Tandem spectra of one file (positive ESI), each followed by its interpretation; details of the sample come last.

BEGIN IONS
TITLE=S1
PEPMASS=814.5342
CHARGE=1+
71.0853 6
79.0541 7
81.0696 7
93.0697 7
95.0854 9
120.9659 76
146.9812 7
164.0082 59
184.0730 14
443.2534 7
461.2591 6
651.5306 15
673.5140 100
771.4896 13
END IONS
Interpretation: Composition C45H78NNaO8P+; not identified further. Eluted at 741 s.

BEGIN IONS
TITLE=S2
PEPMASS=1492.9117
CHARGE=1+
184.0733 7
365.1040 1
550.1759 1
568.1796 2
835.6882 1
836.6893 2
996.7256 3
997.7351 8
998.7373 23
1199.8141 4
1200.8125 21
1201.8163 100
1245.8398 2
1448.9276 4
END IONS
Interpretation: Tentative composition C73H133N3NaO26+. The selected precursor is its M+2 isotope peak. Eluted at 717 s.

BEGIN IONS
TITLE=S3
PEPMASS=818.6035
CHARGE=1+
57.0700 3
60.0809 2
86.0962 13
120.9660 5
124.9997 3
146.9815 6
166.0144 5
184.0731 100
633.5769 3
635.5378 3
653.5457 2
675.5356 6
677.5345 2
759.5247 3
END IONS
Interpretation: Likely formula C48H84NO7P ([M+H]+, ion C48H85NO7P+). Likely class: Glycerophospholipids. Eluted at 764 s.
Peak formulas, by exact mass: 675.5356 C45H71O4+; 184.0731 C5H15NO4P+; 86.0962 C5H12N+

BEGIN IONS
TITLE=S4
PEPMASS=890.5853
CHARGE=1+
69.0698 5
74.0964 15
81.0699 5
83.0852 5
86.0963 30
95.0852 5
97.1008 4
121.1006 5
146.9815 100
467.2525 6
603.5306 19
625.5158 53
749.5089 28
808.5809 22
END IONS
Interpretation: Low-mass fragments fit 95.0852 C7H11+, 86.0963 C5H12N+, 83.0852 C6H11+, 74.0964 C4H12N+, 69.0698 C5H9+. Eluted at 740 s.

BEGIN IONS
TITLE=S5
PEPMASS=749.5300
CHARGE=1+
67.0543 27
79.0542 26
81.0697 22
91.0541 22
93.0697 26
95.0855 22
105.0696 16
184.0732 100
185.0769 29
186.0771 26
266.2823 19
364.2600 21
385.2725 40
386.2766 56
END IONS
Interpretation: Composition C43H75NO7P+; not identified further. Likely class: Glycerophospholipids. The selected precursor is its M+1 isotope peak. Eluted at 721 s.

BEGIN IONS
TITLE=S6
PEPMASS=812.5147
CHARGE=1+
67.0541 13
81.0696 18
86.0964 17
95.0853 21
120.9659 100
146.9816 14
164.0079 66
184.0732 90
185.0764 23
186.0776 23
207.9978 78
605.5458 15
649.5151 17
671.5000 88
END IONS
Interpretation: Tentative composition C45H76NNaO8P+. Likely class: Glycerophospholipids. Eluted at 712 s.
Peak formulas, by exact mass: 207.9978 C3H8NNaO6P+; 164.0079 C2H8NNaO4P+; 146.9816 C2H5NaO4P+; 95.0853 C7H11+; 86.0964 C5H12N+; 81.0696 C6H9+; 67.0541 C5H7+

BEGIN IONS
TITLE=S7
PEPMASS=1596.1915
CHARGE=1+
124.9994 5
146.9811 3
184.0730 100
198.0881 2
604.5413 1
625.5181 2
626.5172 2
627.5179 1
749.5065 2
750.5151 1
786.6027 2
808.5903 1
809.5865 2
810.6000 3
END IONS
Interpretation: Tentative composition C90H169N2O16P2+. Eluted at 745 s.
Peak formulas, by exact mass: 184.0730 C5H15NO4P+; 124.9994 C2H6O4P+

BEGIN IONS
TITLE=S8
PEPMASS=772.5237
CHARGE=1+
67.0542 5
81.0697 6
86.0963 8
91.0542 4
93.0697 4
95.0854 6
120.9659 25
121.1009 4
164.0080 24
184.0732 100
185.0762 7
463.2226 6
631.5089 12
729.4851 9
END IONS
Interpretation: Tentative composition C43H76NNaO7P+. Likely class: Glycerophospholipids. Eluted at 740 s.
Peak formulas, by exact mass: 631.5089 C39H70NO3P+•; 164.0080 C2H8NNaO4P+; 121.1009 C9H13+; 95.0854 C7H11+; 93.0697 C7H9+; 86.0963 C5H12N+; 81.0697 C6H9+; 67.0542 C5H7+

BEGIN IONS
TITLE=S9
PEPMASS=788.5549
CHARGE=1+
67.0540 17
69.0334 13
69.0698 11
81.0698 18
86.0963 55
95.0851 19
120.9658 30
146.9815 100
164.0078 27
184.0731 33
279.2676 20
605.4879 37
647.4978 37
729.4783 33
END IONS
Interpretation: Probably PC O-36:5, C44H80NO7P, as [M+Na]+. Eluted at 728 s.
Peak formulas, by exact mass: 279.2676 C19H35O+; 164.0078 C2H8NNaO4P+; 146.9815 C2H5NaO4P+; 95.0851 C7H11+; 86.0963 C5H12N+; 81.0698 C6H9+; 69.0698 C5H9+; 69.0334 C4H5O+; 67.0540 C5H7+

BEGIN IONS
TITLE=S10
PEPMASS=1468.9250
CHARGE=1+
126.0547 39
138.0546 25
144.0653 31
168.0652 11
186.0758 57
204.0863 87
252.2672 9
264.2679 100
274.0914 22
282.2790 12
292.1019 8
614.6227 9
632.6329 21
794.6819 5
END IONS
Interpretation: Tentatively GM2 d18:1/24:0, CCCCCCCCCCCCCC=CC(O)C(COC1OC(CO)C(OC2OC(CO)C(OC3OC(CO)C(O)C(O)C3NC(C)=O)C(OC3(C(=O)O)CC(O)C(NC(C)=O)C(C(O)C(O)CO)O3)C2O)C(O)C1O)NC(=O)CCCCCCCCCCCCCCCCCCCCCCC or a related isomer (C73H133N3O26, [M+H]+). Likely class: Sphingolipids. Eluted at 720 s.
Candidates for C73H133N3O26 [M+H]+, with the chance of each: GM2 d18:1/24:0, CCCCCCCCCCCCCC=CC(O)C(COC1OC(CO)C(OC2OC(CO)C(OC3OC(CO)C(O)C(O)C3NC(C)=O)C(OC3(C(=O)O)CC(O)C(NC(C)=O)C(C(O)C(O)CO)O3)C2O)C(O)C1O)NC(=O)CCCCCCCCCCCCCCCCCCCCCCC 37%; none of these 63%
Peak formulas, by exact mass: 292.1019 C11H18NO8+; 282.2790 C18H36NO+; 274.0914 C11H16NO7+; 264.2679 C18H34N+; 252.2672 C17H34N+; 204.0863 C8H14NO5+; 186.0758 C8H12NO4+; 168.0652 C8H10NO3+; 144.0653 C6H10NO3+; 138.0546 C7H8NO2+; 126.0547 C6H8NO2+

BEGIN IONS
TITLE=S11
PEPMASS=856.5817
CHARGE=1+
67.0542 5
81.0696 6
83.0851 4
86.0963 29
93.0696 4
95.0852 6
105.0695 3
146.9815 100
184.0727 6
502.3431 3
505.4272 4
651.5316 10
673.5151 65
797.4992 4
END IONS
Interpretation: Probably PC 40:6, C48H84NO8P, as [M+Na]+. Eluted at 721 s.
Peak formulas, by exact mass: 146.9815 C2H5NaO4P+; 95.0852 C7H11+; 93.0696 C7H9+; 86.0963 C5H12N+; 81.0696 C6H9+; 67.0542 C5H7+

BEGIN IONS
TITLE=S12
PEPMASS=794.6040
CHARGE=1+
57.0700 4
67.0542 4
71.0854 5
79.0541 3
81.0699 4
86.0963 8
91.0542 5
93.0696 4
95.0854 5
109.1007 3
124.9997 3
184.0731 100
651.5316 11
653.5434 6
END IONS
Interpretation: Likely formula C46H84NO7P ([M+H]+, ion C46H85NO7P+). Likely class: Glycerophospholipids. The spectrum may be mixed. Eluted at 742 s.
Peak formulas, by exact mass: 184.0731 C5H15NO4P+; 95.0854 C7H11+; 91.0542 C7H7+; 86.0963 C5H12N+; 81.0699 C6H9+; 71.0854 C5H11+; 67.0542 C5H7+; 57.0700 C4H9+

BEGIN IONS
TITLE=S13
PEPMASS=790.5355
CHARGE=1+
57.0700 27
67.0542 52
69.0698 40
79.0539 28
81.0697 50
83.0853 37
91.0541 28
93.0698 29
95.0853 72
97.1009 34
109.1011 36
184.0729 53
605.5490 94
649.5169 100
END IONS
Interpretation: Tentative composition C45H77NO8P+. Another ion of the same compound would help confirm this. Eluted at 710 s.
Peak formulas, by exact mass: 649.5169 C43H69O4+; 605.5490 C39H73O4+; 184.0729 C5H15NO4P+; 109.1011 C8H13+; 97.1009 C7H13+; 95.0853 C7H11+; 93.0698 C7H9+; 91.0541 C7H7+; 83.0853 C6H11+; 81.0697 C6H9+; 79.0539 C6H7+; 69.0698 C5H9+; 67.0542 C5H7+; 57.0700 C4H9+

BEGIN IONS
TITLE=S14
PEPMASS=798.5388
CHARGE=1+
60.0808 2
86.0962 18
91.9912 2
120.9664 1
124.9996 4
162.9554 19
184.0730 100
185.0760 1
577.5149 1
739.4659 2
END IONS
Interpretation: Probably PC 34:1, C42H82NO8P, as [M+K]+. Another ion of the same compound would help confirm this. Eluted at 731 s.
Peak formulas, by exact mass: 162.9554 C2H5KO4P+; 86.0962 C5H12N+

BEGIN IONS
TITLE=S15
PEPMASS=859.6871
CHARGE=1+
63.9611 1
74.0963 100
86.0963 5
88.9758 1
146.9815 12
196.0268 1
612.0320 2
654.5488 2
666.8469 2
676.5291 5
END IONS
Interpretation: Low-mass fragments fit 86.0963 C5H12N+, 74.0963 C4H12N+. Eluted at 743 s.

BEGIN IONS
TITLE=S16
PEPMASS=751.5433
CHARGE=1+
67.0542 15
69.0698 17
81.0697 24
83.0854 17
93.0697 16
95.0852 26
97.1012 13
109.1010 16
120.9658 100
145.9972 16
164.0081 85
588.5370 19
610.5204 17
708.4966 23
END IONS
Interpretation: Low-mass fragments fit 109.1010 C8H13+, 97.1012 C7H13+, 95.0852 C7H11+, 93.0697 C7H9+, 83.0854 C6H11+, 81.0697 C6H9+, 69.0698 C5H9+, 67.0542 C5H7+. Eluted at 763 s.

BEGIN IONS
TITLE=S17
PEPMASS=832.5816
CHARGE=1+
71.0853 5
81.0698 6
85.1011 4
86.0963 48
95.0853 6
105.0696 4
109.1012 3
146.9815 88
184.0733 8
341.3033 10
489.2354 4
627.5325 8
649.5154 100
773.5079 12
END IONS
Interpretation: Likely formula C46H84NO8P ([M+Na]+, ion C46H84NNaO8P+). Likely class: Glycerophospholipids. Eluted at 751 s.
Peak formulas, by exact mass: 773.5079 C43H75NaO8P+ (C3H9N lost); 341.3033 C21H41O3+; 146.9815 C2H5NaO4P+; 105.0696 C8H9+; 95.0853 C7H11+; 86.0963 C5H12N+; 85.1011 C6H13+; 81.0698 C6H9+; 71.0853 C5H11+

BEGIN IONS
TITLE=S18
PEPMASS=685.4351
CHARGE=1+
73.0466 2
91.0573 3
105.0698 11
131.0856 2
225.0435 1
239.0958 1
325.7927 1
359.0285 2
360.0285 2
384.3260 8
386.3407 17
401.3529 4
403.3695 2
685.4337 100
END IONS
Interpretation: Composition C42H63NaO4P+; not identified further. Another ion of the same compound would help confirm this. Eluted at 768 s.

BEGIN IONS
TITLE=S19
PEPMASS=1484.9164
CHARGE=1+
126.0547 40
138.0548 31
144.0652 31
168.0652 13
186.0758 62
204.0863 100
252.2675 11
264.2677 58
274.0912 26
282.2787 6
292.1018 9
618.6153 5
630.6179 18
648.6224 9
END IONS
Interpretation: Tentatively CCCCCCCCCCCCCC=CC(O)C(COC1OC(CO)C(OC2OC(CO)C(OC3OC(CO)C(O)C(O)C3NC(C)=O)C(OC3(C(=O)O)CC(O)C(NC(=O)CO)C(C(O)C(O)CO)O3)C2O)C(O)C1O)NC(=O)CCCCCCCCCCCCCCCCCCCCCCC or a related isomer (C73H133N3O27, [M+H]+). Likely class: Sphingolipids. Eluted at 709 s.
Candidates for C73H133N3O27 [M+H]+, with the chance of each: CCCCCCCCCCCCCC=CC(O)C(COC1OC(CO)C(OC2OC(CO)C(OC3OC(CO)C(O)C(O)C3NC(C)=O)C(OC3(C(=O)O)CC(O)C(NC(=O)CO)C(C(O)C(O)CO)O3)C2O)C(O)C1O)NC(=O)CCCCCCCCCCCCCCCCCCCCCCC 53%; none of these 47%
Peak formulas, by exact mass: 292.1018 C11H18NO8+; 282.2787 C18H36NO+; 274.0912 C11H16NO7+; 264.2677 C18H34N+; 252.2675 C17H34N+; 204.0863 C8H14NO5+; 186.0758 C8H12NO4+; 168.0652 C8H10NO3+; 144.0652 C6H10NO3+; 138.0548 C7H8NO2+; 126.0547 C6H8NO2+

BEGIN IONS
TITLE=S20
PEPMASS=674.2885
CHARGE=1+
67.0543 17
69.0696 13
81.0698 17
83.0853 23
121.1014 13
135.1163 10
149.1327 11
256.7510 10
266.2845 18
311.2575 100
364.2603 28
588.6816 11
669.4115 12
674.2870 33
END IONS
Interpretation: Low-mass fragments fit 149.1327 C11H17+, 135.1163 C10H15+, 121.1014 C9H13+, 83.0853 C6H11+, 81.0698 C6H9+, 69.0696 C5H9+, 67.0543 C5H7+. Formula candidates: C26H49N3O15P+ (score 0.08, explains 75%). Eluted at 729 s.

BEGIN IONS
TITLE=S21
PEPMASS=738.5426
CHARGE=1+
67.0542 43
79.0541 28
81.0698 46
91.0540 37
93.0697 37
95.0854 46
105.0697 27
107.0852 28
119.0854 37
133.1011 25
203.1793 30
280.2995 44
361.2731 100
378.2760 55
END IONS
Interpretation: Tentative composition C42H77NO7P+. Likely class: Glycerophospholipids. Eluted at 746 s.
Peak formulas, by exact mass: 378.2760 C19H41NO4P+; 361.2731 C23H37O3+; 280.2995 C19H38N+; 203.1793 C15H23+; 133.1011 C10H13+; 119.0854 C9H11+; 107.0852 C8H11+; 105.0697 C8H9+; 95.0854 C7H11+; 93.0697 C7H9+; 91.0540 C7H7+; 81.0698 C6H9+; 79.0541 C6H7+; 67.0542 C5H7+

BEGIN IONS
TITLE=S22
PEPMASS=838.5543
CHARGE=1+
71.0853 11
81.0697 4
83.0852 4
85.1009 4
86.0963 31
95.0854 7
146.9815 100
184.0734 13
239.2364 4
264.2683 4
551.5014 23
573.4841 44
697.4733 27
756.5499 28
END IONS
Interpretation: Low-mass fragments fit 95.0854 C7H11+, 86.0963 C5H12N+, 71.0853 C5H11+. Eluted at 723 s.

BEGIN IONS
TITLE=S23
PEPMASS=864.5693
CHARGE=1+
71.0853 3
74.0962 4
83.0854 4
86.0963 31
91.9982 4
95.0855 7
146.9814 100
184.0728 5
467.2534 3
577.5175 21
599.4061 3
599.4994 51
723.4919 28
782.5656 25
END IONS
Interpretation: Low-mass fragments fit 95.0855 C7H11+, 86.0963 C5H12N+. Eluted at 738 s.

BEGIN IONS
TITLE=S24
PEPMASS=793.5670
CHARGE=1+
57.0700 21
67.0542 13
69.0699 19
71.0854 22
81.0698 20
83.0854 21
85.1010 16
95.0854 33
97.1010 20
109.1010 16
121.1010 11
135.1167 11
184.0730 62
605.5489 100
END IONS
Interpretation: Low-mass fragments fit 135.1167 C10H15+, 121.1010 C9H13+, 109.1010 C8H13+, 97.1010 C7H13+, 95.0854 C7H11+, 85.1010 C6H13+, 83.0854 C6H11+, 81.0698 C6H9+, 71.0854 C5H11+, 69.0699 C5H9+, 67.0542 C5H7+, 57.0700 C4H9+. Eluted at 717 s.

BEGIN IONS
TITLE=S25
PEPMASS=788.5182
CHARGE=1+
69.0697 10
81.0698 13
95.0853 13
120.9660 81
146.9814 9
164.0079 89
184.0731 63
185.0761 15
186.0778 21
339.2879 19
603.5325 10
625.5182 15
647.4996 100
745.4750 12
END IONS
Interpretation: Tentative composition C43H76NNaO8P+. Likely class: Glycerophospholipids. Eluted at 720 s.
Peak formulas, by exact mass: 745.4750 C41H71NaO8P+ (C2H5N lost); 647.4996 C41H68NaO4+; 625.5182 C41H69O4+; 339.2879 C21H39O3+; 164.0079 C2H8NNaO4P+; 146.9814 C2H5NaO4P+; 95.0853 C7H11+; 81.0698 C6H9+; 69.0697 C5H9+

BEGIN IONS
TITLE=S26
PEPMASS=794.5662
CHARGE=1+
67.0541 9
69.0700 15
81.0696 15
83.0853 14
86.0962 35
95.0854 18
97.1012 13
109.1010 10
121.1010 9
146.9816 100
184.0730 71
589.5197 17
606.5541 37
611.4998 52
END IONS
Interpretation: Tentative composition C43H82NNaO8P+. Eluted at 724 s.
Peak formulas, by exact mass: 589.5197 C38H69O4+; 146.9816 C2H5NaO4P+; 121.1010 C9H13+; 109.1010 C8H13+; 97.1012 C7H13+; 95.0854 C7H11+; 86.0962 C5H12N+; 83.0853 C6H11+; 81.0696 C6H9+; 69.0700 C5H9+; 67.0541 C5H7+

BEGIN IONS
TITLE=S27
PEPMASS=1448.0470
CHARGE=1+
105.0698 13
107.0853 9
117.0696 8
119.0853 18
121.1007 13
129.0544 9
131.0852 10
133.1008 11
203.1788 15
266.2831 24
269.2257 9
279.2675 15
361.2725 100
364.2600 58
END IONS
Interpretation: Probably PE O-36:5, C41H74NO7P, as [2M+H]+. Another ion of the same compound would help confirm this. Eluted at 728 s.
Peak formulas, by exact mass: 364.2600 C18H39NO4P+; 361.2725 C23H37O3+; 279.2675 C19H35O+; 266.2831 C18H36N+; 203.1788 C15H23+; 133.1008 C10H13+; 131.0852 C10H11+; 129.0544 C6H9O3+; 121.1007 C9H13+; 119.0853 C9H11+; 117.0696 C9H9+; 107.0853 C8H11+; 105.0698 C8H9+

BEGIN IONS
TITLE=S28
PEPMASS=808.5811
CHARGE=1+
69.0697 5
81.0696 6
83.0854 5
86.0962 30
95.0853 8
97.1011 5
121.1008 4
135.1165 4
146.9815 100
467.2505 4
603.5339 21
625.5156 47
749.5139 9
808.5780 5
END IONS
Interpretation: Tentative composition C44H84NNaO8P+. Likely class: Glycerophospholipids. Eluted at 743 s.
Peak formulas, by exact mass: 808.5780 precursor; 603.5339 C39H71O4+; 146.9815 C2H5NaO4P+; 135.1165 C10H15+; 121.1008 C9H13+; 97.1011 C7H13+; 95.0853 C7H11+; 86.0962 C5H12N+; 83.0854 C6H11+; 81.0696 C6H9+; 69.0697 C5H9+

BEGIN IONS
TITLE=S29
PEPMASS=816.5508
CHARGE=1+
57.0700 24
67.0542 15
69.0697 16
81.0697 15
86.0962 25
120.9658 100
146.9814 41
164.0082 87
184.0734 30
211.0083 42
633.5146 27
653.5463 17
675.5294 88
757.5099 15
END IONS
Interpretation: Tentative composition C45H80NNaO8P+. Eluted at 751 s.
Peak formulas, by exact mass: 757.5099 C43H75NaO7P+ (C2H5NO lost); 164.0082 C2H8NNaO4P+; 146.9814 C2H5NaO4P+; 86.0962 C5H12N+; 81.0697 C6H9+; 69.0697 C5H9+; 67.0542 C5H7+; 57.0700 C4H9+

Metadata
Organism or sample type: Homo sapiens
MS platform: Thermo Q Exactive Orbitrap
This injection: method: reversed phase C18, positive mode; strain: A549; treatment: 13C3 serine tracer; time: 24 hours; genotype: wild type; material: lung cancer cells
Data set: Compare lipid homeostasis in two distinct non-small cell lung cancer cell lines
